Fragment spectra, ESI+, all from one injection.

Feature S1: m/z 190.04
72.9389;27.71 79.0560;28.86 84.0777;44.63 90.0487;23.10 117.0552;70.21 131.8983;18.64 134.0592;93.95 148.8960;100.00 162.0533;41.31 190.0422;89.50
Reads as inorganic or metal-containing ion. This scan alone may not settle the call. Elutes at 3.0 min.

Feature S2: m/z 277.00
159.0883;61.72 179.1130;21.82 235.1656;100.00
Reads as inorganic or metal-containing ion. This scan alone may not settle the call. Elutes at 3.0 min.

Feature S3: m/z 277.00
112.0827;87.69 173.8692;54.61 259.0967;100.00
Reads as inorganic or metal-containing ion. This scan alone may not settle the call. Elutes at 3.1 min.

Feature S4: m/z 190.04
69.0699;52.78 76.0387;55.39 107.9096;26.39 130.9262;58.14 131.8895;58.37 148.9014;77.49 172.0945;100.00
Reads as inorganic or metal-containing ion. This scan alone may not settle the call. Elutes at 3.1 min.

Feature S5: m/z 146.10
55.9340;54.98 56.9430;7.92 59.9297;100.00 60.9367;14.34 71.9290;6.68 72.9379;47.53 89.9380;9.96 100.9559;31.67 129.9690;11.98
Reads as inorganic or metal-containing ion. Elutes at 3.0 min.

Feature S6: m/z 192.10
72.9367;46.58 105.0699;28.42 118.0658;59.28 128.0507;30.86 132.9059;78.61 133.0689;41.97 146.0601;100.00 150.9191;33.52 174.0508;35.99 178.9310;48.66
Reads as inorganic or metal-containing ion. This scan alone may not settle the call. Elutes at 3.0 min.

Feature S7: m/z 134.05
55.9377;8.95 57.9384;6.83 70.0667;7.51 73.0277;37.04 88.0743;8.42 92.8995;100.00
Reads as inorganic or metal-containing ion. This scan alone may not settle the call. Elutes at 3.0 min.

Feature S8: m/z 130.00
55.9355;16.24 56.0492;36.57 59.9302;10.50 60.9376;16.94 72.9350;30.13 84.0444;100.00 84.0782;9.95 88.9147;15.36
Reads as inorganic or metal-containing ion. This scan alone may not settle the call. Elutes at 3.0 min.

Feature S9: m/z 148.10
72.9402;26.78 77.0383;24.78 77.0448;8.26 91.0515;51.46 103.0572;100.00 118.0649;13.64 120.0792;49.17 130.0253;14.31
Reads as inorganic or metal-containing ion. This scan alone may not settle the call. Elutes at 3.0 min.

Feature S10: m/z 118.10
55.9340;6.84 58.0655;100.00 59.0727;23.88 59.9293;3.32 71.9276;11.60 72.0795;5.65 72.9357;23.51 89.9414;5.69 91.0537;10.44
No confident match or formula. Elutes at 3.0 min.

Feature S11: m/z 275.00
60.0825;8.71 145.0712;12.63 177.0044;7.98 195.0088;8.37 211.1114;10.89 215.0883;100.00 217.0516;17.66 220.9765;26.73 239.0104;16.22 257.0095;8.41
Reads as inorganic or metal-containing ion. This scan alone may not settle the call. Elutes at 3.0 min.

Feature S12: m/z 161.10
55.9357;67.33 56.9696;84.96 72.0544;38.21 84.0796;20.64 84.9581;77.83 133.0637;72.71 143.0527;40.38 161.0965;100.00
Reads as inorganic or metal-containing ion. This scan alone may not settle the call. Elutes at 3.0 min.

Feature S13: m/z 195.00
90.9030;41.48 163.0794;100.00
Reads as inorganic or metal-containing ion. This scan alone may not settle the call. Elutes at 3.0 min.

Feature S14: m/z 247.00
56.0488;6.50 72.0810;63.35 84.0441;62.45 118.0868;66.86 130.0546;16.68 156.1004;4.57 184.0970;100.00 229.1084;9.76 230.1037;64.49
Low-mass fragments fit 84.0441 C4H6NO+. Commonly read as 84.0441 (glutamate or glutamine fragment), though other structures fit. Elutes at 3.1 min.

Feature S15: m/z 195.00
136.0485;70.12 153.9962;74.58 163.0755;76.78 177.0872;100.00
Reads as inorganic or metal-containing ion. This scan alone may not settle the call. Elutes at 3.1 min.

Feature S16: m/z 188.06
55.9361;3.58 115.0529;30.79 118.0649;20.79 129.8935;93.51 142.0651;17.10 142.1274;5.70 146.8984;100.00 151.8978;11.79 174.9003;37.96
Reads as inorganic or metal-containing ion. Elutes at 3.0 min.

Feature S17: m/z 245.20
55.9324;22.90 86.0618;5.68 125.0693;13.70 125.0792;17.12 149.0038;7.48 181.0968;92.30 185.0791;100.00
Reads as inorganic or metal-containing ion. This scan alone may not settle the call. Elutes at 3.1 min.

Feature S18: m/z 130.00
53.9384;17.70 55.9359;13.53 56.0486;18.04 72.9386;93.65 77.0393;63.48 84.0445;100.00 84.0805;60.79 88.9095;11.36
Reads as inorganic or metal-containing ion. This scan alone may not settle the call. Elutes at 3.1 min.

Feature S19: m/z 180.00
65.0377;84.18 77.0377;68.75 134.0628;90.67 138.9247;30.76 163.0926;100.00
Reads as inorganic or metal-containing ion. This scan alone may not settle the call. Elutes at 3.1 min.

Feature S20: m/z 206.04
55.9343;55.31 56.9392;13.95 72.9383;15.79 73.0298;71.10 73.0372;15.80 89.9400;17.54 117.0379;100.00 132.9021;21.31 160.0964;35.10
Reads as inorganic or metal-containing ion. This scan alone may not settle the call. Elutes at 3.0 min.

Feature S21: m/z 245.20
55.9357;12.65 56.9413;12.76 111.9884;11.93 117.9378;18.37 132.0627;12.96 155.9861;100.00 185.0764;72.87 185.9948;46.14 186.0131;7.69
Reads as inorganic or metal-containing ion. This scan alone may not settle the call. Elutes at 3.0 min.

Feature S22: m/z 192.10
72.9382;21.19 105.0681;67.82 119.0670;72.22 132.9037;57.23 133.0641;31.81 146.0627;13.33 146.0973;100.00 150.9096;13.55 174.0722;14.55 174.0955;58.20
Reads as inorganic or metal-containing ion. This scan alone may not settle the call. The spectrum may be mixed. Elutes at 3.1 min.

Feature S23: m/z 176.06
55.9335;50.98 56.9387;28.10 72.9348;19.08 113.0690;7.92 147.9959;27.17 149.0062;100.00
Reads as inorganic or metal-containing ion. This scan alone may not settle the call. Elutes at 3.1 min.

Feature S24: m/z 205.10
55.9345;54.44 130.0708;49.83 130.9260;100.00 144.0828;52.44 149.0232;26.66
Reads as inorganic or metal-containing ion. This scan alone may not settle the call. Elutes at 3.1 min.

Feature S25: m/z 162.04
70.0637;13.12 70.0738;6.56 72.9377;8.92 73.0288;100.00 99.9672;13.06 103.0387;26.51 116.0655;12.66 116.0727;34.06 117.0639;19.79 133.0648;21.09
Low-mass fragments fit 103.0387 C4H7O3+, 73.0288 C3H5O2+. Elutes at 3.0 min.

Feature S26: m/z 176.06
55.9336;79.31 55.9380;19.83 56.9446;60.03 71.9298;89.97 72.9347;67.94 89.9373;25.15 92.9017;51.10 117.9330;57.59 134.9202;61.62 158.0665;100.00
Reads as inorganic or metal-containing ion. Elutes at 3.0 min.

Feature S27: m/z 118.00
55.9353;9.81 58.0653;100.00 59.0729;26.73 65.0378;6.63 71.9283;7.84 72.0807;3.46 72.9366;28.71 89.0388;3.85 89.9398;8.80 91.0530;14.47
Reads as inorganic or metal-containing ion. This scan alone may not settle the call. Elutes at 3.0 min.

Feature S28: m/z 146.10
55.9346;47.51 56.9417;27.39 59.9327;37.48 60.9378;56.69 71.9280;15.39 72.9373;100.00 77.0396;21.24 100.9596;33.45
Reads as inorganic or metal-containing ion. Elutes at 3.1 min.

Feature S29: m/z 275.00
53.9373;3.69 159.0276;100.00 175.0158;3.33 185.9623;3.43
Reads as inorganic or metal-containing ion. This scan alone may not settle the call. Elutes at 3.1 min.

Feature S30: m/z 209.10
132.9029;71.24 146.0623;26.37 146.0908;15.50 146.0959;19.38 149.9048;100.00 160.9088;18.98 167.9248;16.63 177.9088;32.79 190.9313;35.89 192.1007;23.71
Reads as inorganic or metal-containing ion. This scan alone may not settle the call. Elutes at 3.1 min.

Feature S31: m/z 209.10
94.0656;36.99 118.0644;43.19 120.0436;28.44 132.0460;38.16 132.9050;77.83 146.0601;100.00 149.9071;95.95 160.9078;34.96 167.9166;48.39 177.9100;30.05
Reads as inorganic or metal-containing ion. This scan alone may not settle the call. Elutes at 3.0 min.

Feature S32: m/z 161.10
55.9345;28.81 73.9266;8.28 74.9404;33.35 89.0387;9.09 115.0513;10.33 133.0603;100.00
Reads as inorganic or metal-containing ion. This scan alone may not settle the call. Elutes at 3.1 min.

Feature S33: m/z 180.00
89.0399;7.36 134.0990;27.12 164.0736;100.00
Reads as inorganic or metal-containing ion. This scan alone may not settle the call. Elutes at 3.0 min.

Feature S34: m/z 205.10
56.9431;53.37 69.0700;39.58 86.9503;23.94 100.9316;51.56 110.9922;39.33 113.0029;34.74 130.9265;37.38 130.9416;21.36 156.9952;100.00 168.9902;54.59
Reads as inorganic or metal-containing ion. This scan alone may not settle the call. Elutes at 3.0 min.

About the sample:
Organism or sample type: Mus musculus
Acquired on: ABI Sciex 5600 TripleTOF
Treatment: none (chow diet)
Material: serum
Genotype: Ahr knockout (Ahr-/-)
This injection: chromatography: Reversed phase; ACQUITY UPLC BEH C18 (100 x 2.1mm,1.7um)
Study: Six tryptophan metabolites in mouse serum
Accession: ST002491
